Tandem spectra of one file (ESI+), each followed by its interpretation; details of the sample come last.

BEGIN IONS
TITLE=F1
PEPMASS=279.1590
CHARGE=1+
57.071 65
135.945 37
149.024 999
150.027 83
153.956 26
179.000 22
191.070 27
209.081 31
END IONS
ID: Tentatively Dibutyl phthalate, CCCCOC(=O)c1ccccc1C(=O)OCCCC or a related isomer (C16H22O4, [M+H]+). Likely class: Benzene and substituted derivatives. (p = 0.55). Retention time: 2.9 min. CE 30.
Peak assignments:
  149.024 C8H5O3+
  57.071 C4H9+
Structure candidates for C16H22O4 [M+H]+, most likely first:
  0.55 Dibutyl phthalate, CCCCOC(=O)c1ccccc1C(=O)OCCCC
  0.11 Diisobutyl phthalate, CC(C)COC(=O)c1ccccc1C(=O)OCC(C)C
  0.34 other

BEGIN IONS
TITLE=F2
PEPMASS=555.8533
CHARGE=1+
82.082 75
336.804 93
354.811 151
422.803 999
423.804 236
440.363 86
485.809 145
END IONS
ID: Reads as inorganic or metal-containing ion. (p = 0.80). Retention time: 2.9 min. CE 30.

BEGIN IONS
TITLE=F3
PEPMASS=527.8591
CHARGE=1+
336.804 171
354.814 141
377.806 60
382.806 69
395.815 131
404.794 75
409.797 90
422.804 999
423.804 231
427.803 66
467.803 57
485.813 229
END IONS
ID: Reads as inorganic or metal-containing ion. (p = 0.80). Retention time: 2.9 min. CE 30.

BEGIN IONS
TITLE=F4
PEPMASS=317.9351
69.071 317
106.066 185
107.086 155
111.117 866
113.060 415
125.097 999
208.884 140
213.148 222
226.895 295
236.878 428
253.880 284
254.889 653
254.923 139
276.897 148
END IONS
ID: Unassigned. The spectrum may be mixed. Retention time: 2.9 min. CE 30.

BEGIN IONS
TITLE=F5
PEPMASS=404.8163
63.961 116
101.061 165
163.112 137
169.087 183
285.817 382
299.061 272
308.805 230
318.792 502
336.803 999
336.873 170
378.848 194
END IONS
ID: Reads as inorganic or metal-containing ion. (p = 0.80). Retention time: 2.9 min. CE 30.

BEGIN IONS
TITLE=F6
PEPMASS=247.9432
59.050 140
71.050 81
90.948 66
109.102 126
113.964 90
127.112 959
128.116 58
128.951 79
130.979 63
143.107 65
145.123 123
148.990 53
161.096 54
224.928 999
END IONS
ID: Reads as iron adduct ion (FeC6H8O5S+). (p = 0.69). Retention time: 3.0 min. CE 30.

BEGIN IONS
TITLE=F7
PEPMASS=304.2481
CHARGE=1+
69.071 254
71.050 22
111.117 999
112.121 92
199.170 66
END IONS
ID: Likely 2,2,4-Trimethyl-1,3-pentadienol diisobutyrate, CC(C)C(=O)OCC(C)(C)C(OC(=O)C(C)C)C(C)C (C16H30O4, [M+NH4]+). Likely class: Carboxylic acids and derivatives. (p = 0.87). Retention time: 3.0 min. CE 30.
Peak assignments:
  199.170 C12H23O2+
  111.117 C8H15+
  69.071 C5H9+
Structure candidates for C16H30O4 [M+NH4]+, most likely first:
  0.87 2,2,4-Trimethyl-1,3-pentadienol diisobutyrate, CC(C)C(=O)OCC(C)(C)C(OC(=O)C(C)C)C(C)C
  0.04 (3-butanoyloxy-2,2,4-trimethylpentyl) butanoate, CCCC(=O)OCC(C)(C)C(OC(=O)CCC)C(C)C
  0.09 other

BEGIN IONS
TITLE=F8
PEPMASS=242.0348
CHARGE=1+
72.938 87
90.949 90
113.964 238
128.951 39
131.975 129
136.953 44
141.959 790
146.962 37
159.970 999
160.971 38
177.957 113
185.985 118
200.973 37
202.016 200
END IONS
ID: Reads as inorganic or metal-containing ion. (p = 0.80). Retention time: 3.0 min. CE 30.

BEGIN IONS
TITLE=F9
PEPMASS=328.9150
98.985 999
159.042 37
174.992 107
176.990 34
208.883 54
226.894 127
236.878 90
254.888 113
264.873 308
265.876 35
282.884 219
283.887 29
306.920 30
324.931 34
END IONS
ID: Reads as inorganic or metal-containing ion. (p = 0.80) The spectrum may be mixed. Retention time: 3.1 min. CE 30.

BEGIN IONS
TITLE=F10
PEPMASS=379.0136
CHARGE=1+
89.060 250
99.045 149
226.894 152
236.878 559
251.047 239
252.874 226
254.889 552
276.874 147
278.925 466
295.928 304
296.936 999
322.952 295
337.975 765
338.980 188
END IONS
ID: Reads as inorganic or metal-containing ion. (p = 0.80). Retention time: 3.1 min. CE 30.

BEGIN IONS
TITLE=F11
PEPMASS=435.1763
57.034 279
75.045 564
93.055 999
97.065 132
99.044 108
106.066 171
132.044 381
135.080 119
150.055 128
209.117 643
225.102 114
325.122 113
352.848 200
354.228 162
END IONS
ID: Tentative composition C21H27N2O8+. (p = 0.63). Retention time: 3.1 min. CE 30.
Peak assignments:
  225.102 C14H13N2O+
  209.117 C12H17O3+
  150.055 C8H8NO2+
  135.080 C9H11O+
  132.044 C8H6NO+
  106.066 C7H8N+
  99.044 C5H7O2+
  97.065 C6H9O+
  93.055 C3H9O3+
  75.045 C3H7O2+
  57.034 C3H5O+
Structure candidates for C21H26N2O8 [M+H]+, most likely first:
  0.18 O=C(Nc1ccc(Cc2ccc(NC(=O)OCC(O)CO)cc2)cc1)OCC(O)CO (in silico)
  0.82 other

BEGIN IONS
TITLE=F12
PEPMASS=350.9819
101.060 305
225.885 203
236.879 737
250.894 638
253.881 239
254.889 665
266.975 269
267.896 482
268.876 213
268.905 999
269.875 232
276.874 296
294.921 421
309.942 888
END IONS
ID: Reads as inorganic or metal-containing ion. (p = 0.80). Retention time: 3.1 min. CE 30.

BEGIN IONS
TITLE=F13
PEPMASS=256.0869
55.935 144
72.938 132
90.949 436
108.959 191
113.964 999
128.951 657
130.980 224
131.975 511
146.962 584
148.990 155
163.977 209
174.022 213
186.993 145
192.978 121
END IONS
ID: Reads as iron adduct ion (FeC10H20N2O2+). (p = 0.95). Retention time: 3.1 min. CE 30.

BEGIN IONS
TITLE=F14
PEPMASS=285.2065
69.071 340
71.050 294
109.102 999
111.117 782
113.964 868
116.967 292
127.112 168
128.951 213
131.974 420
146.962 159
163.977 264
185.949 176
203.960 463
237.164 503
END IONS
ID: No annotation. Retention time: 3.1 min. CE 30.

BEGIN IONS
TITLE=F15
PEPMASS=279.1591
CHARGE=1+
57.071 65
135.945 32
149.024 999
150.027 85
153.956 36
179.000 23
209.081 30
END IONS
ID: Tentatively Dibutyl phthalate, CCCCOC(=O)c1ccccc1C(=O)OCCCC or a related isomer (C16H22O4, [M+H]+). Likely class: Benzene and substituted derivatives. (p = 0.55). Retention time: 3.1 min. CE 30.
Peak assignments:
  149.024 C8H5O3+
  57.071 C4H9+
Structure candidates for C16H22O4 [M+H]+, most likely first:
  0.55 Dibutyl phthalate, CCCCOC(=O)c1ccccc1C(=O)OCCCC
  0.11 Diisobutyl phthalate, CC(C)COC(=O)c1ccccc1C(=O)OCC(C)C
  0.34 other

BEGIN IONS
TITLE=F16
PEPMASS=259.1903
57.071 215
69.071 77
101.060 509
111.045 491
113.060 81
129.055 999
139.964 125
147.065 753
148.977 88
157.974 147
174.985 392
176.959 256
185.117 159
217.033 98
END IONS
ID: C14H27O4+; most likely C14H26O4 as [M+H]+. No structure assigned. Likely class: Fatty Acyls. (p = 0.96). Retention time: 3.2 min. CE 30.
Peak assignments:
  185.117 C10H17O3+ (loss of C4H10O)
  147.065 C6H11O4+
  129.055 C6H9O3+
  113.060 C6H9O2+
  111.045 C6H7O2+
  101.060 C5H9O2+
  69.071 C5H9+
  57.071 C4H9+
Structure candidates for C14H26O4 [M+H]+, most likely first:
  0.30 dibutyladipate, CCCCOC(=O)CCCCC(=O)OCCCC
  0.19 Diisobutyl adipate, CC(C)COC(=O)CCCCC(=O)OCC(C)C
  0.51 other

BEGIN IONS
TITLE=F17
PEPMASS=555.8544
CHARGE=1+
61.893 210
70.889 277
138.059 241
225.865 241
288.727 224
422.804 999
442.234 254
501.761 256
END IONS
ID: Reads as inorganic or metal-containing ion. (p = 0.65). Retention time: 3.2 min. CE 30.

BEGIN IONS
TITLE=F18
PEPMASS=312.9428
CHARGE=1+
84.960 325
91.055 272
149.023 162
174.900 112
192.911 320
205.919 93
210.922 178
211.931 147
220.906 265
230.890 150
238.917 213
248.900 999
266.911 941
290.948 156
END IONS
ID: Reads as inorganic or metal-containing ion. (p = 0.80). Retention time: 3.2 min. CE 30.

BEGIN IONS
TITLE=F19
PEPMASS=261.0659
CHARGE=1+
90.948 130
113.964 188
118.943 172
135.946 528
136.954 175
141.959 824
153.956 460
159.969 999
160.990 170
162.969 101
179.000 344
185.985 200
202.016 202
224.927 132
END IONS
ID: Reads as iron adduct ion (FeC9H19NO4+). (p = 0.83). Retention time: 3.3 min. CE 30.

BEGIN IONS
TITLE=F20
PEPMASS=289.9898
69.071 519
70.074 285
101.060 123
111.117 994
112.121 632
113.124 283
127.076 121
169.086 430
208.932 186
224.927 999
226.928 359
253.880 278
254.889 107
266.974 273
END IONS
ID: Reads as inorganic or metal-containing ion. A better scan would help confirm this. (p = 0.78) The spectrum may be mixed. Retention time: 3.3 min. CE 30.

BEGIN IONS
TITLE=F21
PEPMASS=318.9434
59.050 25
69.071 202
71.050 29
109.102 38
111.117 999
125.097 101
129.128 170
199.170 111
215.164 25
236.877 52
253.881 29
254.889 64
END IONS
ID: Not annotated. The spectrum may be mixed. Retention time: 3.3 min. CE 30.

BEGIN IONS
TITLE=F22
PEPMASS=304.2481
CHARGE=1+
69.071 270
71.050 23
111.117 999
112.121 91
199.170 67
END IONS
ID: Likely 2,2,4-Trimethyl-1,3-pentadienol diisobutyrate, CC(C)C(=O)OCC(C)(C)C(OC(=O)C(C)C)C(C)C (C16H30O4, [M+NH4]+). Likely class: Carboxylic acids and derivatives. (p = 0.87). Retention time: 3.3 min. CE 30.
Peak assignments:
  199.170 C12H23O2+
  111.117 C8H15+
  69.071 C5H9+
Structure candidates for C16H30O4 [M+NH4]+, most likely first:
  0.87 2,2,4-Trimethyl-1,3-pentadienol diisobutyrate, CC(C)C(=O)OCC(C)(C)C(OC(=O)C(C)C)C(C)C
  0.04 (3-butanoyloxy-2,2,4-trimethylpentyl) butanoate, CCCC(=O)OCC(C)(C)C(OC(=O)CCC)C(C)C
  0.09 other

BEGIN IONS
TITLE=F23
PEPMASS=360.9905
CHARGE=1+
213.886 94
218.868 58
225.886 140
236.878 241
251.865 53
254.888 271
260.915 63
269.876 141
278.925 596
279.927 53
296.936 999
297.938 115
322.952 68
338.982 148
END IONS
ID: Reads as inorganic or metal-containing ion. (p = 0.80). Retention time: 3.3 min. CE 30.

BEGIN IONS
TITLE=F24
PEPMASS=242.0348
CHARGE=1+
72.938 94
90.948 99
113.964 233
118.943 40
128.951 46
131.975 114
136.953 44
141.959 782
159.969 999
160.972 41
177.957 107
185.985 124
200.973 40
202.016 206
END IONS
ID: Reads as inorganic or metal-containing ion. (p = 0.80). Retention time: 3.3 min. CE 30.

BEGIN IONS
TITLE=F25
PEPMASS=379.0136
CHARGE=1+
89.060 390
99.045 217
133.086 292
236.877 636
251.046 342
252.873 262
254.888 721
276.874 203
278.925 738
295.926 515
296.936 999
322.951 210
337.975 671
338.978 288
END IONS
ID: Reads as inorganic or metal-containing ion. (p = 0.80). Retention time: 3.4 min. CE 30.

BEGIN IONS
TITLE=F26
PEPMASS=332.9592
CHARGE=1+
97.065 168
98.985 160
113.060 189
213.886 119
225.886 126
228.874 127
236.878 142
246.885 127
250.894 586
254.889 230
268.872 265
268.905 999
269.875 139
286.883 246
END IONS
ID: Reads as inorganic or metal-containing ion. (p = 0.80). Retention time: 3.4 min. CE 30.

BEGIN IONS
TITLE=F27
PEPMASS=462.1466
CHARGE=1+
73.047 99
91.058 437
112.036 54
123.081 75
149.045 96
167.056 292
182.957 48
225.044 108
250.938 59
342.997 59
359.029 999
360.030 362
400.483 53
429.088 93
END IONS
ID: Reads as siloxane background ion. (p = 0.95). Retention time: 3.4 min. CE 30.

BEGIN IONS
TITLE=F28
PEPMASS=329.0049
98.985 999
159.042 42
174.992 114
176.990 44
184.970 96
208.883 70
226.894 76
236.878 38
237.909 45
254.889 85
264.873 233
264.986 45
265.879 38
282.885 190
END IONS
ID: Reads as inorganic or metal-containing ion. (p = 0.80). Retention time: 3.4 min. CE 30.

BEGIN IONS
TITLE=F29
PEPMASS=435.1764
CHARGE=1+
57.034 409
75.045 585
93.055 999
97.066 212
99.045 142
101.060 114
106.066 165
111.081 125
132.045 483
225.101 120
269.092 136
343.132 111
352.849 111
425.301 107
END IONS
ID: Tentative composition C21H27N2O8+. (p = 0.63). Retention time: 3.4 min. CE 30.
Peak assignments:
  269.092 C15H13N2O3+
  225.101 C11H15NO4+•
  132.045 C8H6NO+
  111.081 C7H11O+
  106.066 C7H8N+
  101.060 C5H9O2+
  99.045 C5H7O2+
  97.066 C6H9O+
  93.055 C3H9O3+
  75.045 C3H7O2+
  57.034 C3H5O+
Structure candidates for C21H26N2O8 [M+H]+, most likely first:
  0.18 O=C(Nc1ccc(Cc2ccc(NC(=O)OCC(O)CO)cc2)cc1)OCC(O)CO (in silico)
  0.82 other

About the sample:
Organism listed for the study: Reticulitermes speratus
Mass spectrometer: Q Exactive
Sample metadata: organism: Reticulitermes speratus; tissue: Queen food; isolate: QF_MT552
